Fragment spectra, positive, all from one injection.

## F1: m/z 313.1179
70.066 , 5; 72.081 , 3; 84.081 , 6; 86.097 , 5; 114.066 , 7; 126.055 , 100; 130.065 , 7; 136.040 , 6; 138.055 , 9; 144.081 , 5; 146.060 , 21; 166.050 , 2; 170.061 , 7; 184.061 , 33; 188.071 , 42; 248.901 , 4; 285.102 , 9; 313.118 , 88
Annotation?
[M+H]+ of C17H16N2O4; best candidate, uncertain: Calipyridone C, Cc1cc(O)cc(=O)n1C(Cc1c[nH]c2ccccc12)C(=O)O. Confidence 0.51. Retention time: 161 s.
Ranked candidates for C17H16N2O4 [M+H]+: Calipyridone C, Cc1cc(O)cc(=O)n1C(Cc1c[nH]c2ccccc12)C(=O)O, p=0.51; none of these, p=0.49
Peak assignments: 70.066 C4H8N+; 84.081 C5H10N+; 126.055 C6H8NO2+ (C11H9NO2 lost); 130.065 C9H8N+ (C8H9NO4 lost); 136.040 C7H6NO2+ (C10H11NO2 lost); 138.055 C7H8NO2+ (C10H9NO2 lost); 144.081 C10H10N+ (C7H7NO4 lost); 146.060 C9H8NO+ (C8H9NO3 lost); 170.061 C11H8NO+ (C6H9NO3 lost); 184.061 C8H10NO4+ (C9H7N lost); 188.071 C11H10NO2+ (C6H7NO2 lost); 313.118 C17H17N2O4+ (precursor)

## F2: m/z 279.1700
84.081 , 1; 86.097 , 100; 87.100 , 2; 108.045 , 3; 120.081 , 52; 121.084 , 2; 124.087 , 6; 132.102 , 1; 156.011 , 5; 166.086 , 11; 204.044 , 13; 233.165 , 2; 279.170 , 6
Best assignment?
[M+H]+ of C15H22N2O3; probably H-Leu-Phe-OH, CC(C)CC(N)C(=O)NC(Cc1ccccc1)C(=O)O or a near isomer. Confidence 0.74. Retention time: 161 s.
Ranked candidates for C15H22N2O3 [M+H]+: H-Leu-Phe-OH, CC(C)CC(N)C(=O)NC(Cc1ccccc1)C(=O)O, p=0.41; H-Ile-Phe, CCC(C)C(N)C(=O)NC(Cc1ccccc1)C(=O)O, p=0.06; none of these, p=0.53
Peak assignments: 86.097 C5H12N+ (C10H11NO3 lost); 120.081 C8H10N+ (C7H13NO3 lost); 166.086 C9H12NO2+ (C6H11NO lost); 279.170 C15H23N2O3+ (precursor)

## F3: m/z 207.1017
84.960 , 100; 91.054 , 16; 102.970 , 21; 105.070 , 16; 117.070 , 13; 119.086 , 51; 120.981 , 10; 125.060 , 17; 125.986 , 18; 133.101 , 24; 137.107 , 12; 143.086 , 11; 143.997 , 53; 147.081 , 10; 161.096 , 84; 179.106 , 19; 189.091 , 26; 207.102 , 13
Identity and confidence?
Ion formula C12H15O3+; adduct and structure open. Confidence 1.00. Retention time: 162 s.
Ranked candidates for C12H14O3 [M+H]+: 4-methyl-2-oxatricyclo[6.3.1.04,12]dodec-7-ene-3,9-dione, CC12CCC=C3C(=O)CCC(OC1=O)C32, p=0.08; 3a,4,5,6,9,10-hexahydro-1H-benzo[d][1]benzofuran-2,8-dione, O=C1C=C2CCCC3OC(=O)CC23CC1, p=0.08; CC12CCC(=O)C1C1(C=CC(=O)O1)CC2, p=0.06; none of these, p=0.78
Peak assignments: 91.054 C7H7+ (C5H8O3 lost); 105.070 C8H9+ (C4H6O3 lost); 117.070 C9H9+ (C3H6O3 lost); 119.086 C9H11+ (C3H4O3 lost); 125.060 C7H9O2+ (C5H6O lost); 133.101 C10H13+ (C2H2O3 lost); 143.086 C11H11+ (CH2O2 + H2O lost); 147.081 C10H11O+ (C2H4O2 lost); 161.096 C11H13O+ (CH2O2 lost); 179.106 C11H15O2+ (CO lost); 189.091 C12H13O2+ (H2O lost); 207.102 C12H15O3+ (precursor)

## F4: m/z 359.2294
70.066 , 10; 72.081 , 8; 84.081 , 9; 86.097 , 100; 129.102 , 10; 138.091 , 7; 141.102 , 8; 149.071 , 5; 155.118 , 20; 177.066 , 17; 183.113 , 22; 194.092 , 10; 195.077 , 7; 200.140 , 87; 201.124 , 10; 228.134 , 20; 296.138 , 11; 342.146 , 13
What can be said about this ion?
[M+H]+ of C16H30N4O5; a weak lead is Asn-Leu-Ile, CCC(C)C(NC(=O)C(CC(C)C)NC(=O)C(N)CC(N)=O)C(=O)O or something close to it. Confidence 0.52. Retention time: 162 s.
Peak assignments: 70.066 C4H8N+; 72.081 C4H10N+; 84.081 C5H10N+; 86.097 C5H12N+; 129.102 C6H13N2O+; 138.091 C8H12NO+; 141.102 C7H13N2O+; 149.071 C8H9N2O+; 155.118 C8H15N2O+; 177.066 C9H9N2O2+ (C7H22N2O3 lost); 183.113 C9H15N2O2+ (C7H16N2O3 lost); 194.092 C9H12N3O2+ (C7H19NO3 lost); 195.077 C9H11N2O3+ (C7H20N2O2 lost); 200.140 C9H18N3O2+ (C7H13NO3 lost); 201.124 C9H17N2O3+ (C7H14N2O2 lost); 228.134 C10H18N3O3+ (C6H13NO2 lost)

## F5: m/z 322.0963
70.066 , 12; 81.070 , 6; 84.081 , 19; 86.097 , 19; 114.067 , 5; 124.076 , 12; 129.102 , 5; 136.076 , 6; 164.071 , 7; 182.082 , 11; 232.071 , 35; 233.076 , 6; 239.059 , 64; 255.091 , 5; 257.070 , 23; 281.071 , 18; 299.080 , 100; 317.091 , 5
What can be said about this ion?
Low-mass fragments fit 136.076 C8H10NO+, 129.102 C6H13N2O+, 86.097 C5H12N+, 84.081 C5H10N+, 81.070 C6H9+, 70.066 C4H8N+. Possible markers: 86.097 (leucine or isoleucine immonium), 84.081 (lysine or pipecolate immonium). Retention time: 163 s.

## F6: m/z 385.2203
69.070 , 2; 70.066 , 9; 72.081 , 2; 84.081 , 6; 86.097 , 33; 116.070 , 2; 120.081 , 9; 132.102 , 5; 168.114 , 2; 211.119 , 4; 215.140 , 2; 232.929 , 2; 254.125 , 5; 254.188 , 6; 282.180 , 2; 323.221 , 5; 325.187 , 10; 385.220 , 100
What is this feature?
Low-mass fragments fit 132.102 C6H14NO2+, 120.081 C8H10N+, 116.070 C5H10NO2+, 86.097 C5H12N+, 84.081 C5H10N+, 72.081 C4H10N+, 70.066 C4H8N+, 69.070 C5H9+. Possible markers: 120.081 (phenylalanine immonium), 86.097 (leucine or isoleucine immonium), 84.081 (lysine or pipecolate immonium). Retention time: 163 s.

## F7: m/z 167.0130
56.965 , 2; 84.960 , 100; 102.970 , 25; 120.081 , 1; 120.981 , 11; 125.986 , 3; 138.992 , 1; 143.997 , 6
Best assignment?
Reads as inorganic or metal-containing ion. Confidence 0.80. Retention time: 163 s.

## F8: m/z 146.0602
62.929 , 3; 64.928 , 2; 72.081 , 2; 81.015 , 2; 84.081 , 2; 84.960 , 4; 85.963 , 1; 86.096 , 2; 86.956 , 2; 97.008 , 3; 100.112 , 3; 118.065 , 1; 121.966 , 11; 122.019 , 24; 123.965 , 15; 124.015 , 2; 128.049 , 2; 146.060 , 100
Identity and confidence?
Best ion formula, uncertain: C9H8NO+. Retention time: 164 s.

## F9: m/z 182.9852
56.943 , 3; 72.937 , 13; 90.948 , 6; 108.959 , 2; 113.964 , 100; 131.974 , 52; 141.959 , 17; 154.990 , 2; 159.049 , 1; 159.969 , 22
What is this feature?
Reads as inorganic or metal-containing ion. Confidence 0.80. Retention time: 164 s.

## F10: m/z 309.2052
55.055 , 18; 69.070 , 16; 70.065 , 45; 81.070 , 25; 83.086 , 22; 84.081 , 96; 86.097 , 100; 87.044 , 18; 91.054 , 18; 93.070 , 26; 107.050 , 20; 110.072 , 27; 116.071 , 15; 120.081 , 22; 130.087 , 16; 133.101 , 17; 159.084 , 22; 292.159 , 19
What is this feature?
Low-mass fragments fit 133.101 C10H13+, 130.087 C6H12NO2+, 120.081 C8H10N+, 116.071 C5H10NO2+, 107.050 C7H7O+, 93.070 C7H9+, 91.054 C7H7+, 87.044 C4H7O2+, 86.097 C5H12N+, 84.081 C5H10N+, 83.086 C6H11+, 81.070 C6H9+, 70.065 C4H8N+, 69.070 C5H9+, 55.055 C4H7+. Possible markers: 120.081 (phenylalanine immonium), 91.054 (benzyl or tropylium), 86.097 (leucine or isoleucine immonium). Retention time: 164 s.

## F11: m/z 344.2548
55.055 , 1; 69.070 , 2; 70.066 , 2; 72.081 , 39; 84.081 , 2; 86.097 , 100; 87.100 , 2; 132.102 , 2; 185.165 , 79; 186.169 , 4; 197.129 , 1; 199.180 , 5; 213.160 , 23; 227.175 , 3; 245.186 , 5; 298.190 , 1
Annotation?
[M+H]+ of C17H33N3O4; a weak lead is Val-Leu-Ile, CCC(C)C(NC(=O)C(CC(C)C)NC(=O)C(N)C(C)C)C(=O)O or something close to it. Confidence 0.52. Retention time: 165 s.
Ranked candidates for C17H33N3O4 [M+H]+: Val-Ile-Ile, CCC(C)C(NC(=O)C(NC(=O)C(N)C(C)C)C(C)CC)C(=O)O, p=0.06; Val-Ile-Leu, CCC(C)C(NC(=O)C(N)C(C)C)C(=O)NC(CC(C)C)C(=O)O, p=0.04; Val-Leu-Ile, CCC(C)C(NC(=O)C(CC(C)C)NC(=O)C(N)C(C)C)C(=O)O, p=0.03; none of these, p=0.87
Peak assignments: 72.081 C4H10N+; 86.097 C5H12N+; 185.165 C10H21N2O+ (C7H13NO3 lost); 199.180 C11H23N2O+ (C6H11NO3 lost); 213.160 C11H21N2O2+ (C6H13NO2 lost); 245.186 C12H25N2O3+ (C5H9NO lost)

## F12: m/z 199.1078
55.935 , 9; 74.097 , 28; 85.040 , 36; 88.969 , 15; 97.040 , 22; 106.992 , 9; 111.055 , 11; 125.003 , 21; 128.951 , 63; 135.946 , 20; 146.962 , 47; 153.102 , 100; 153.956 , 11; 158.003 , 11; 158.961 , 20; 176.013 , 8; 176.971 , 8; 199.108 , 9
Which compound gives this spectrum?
C9H15N2O3+; most likely C9H14N2O3 as [M+H]+. No structure assigned. Some main peaks are unassigned, so the spectrum may be mixed. Retention time: 165 s.

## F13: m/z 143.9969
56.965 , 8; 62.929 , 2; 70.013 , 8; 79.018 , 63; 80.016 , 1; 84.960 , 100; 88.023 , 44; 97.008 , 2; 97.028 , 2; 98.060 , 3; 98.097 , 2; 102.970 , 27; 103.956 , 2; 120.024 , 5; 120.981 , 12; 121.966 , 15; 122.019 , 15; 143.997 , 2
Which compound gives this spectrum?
Reads as inorganic or metal-containing ion. A better scan would help confirm this. Confidence 0.78. Retention time: 166 s.

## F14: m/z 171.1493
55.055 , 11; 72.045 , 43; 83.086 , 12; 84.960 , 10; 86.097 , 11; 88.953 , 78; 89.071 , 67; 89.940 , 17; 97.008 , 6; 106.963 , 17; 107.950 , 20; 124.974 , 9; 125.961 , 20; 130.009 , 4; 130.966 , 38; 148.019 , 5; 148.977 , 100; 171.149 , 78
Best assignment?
Best ion formula, uncertain: C9H19N2O+. Some main peaks are unassigned, so the spectrum may be mixed. Retention time: 167 s.

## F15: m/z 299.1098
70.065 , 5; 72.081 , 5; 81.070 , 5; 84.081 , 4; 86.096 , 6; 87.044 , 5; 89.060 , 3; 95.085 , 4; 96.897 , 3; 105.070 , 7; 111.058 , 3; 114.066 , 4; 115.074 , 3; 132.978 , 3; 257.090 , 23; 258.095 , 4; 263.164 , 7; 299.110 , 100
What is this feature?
Low-mass fragments fit 114.066 C4H8N3O+, 105.070 C8H9+, 95.085 C7H11+, 89.060 C4H9O2+, 87.044 C4H7O2+, 86.096 C5H12N+, 84.081 C5H10N+, 81.070 C6H9+, 72.081 C4H10N+, 70.065 C4H8N+. Possible markers: 86.096 (leucine or isoleucine immonium), 84.081 (lysine or pipecolate immonium), 70.065 (proline immonium). Formula candidates: C10H15N6O5+ (79% of fragment height). Retention time: 168 s.
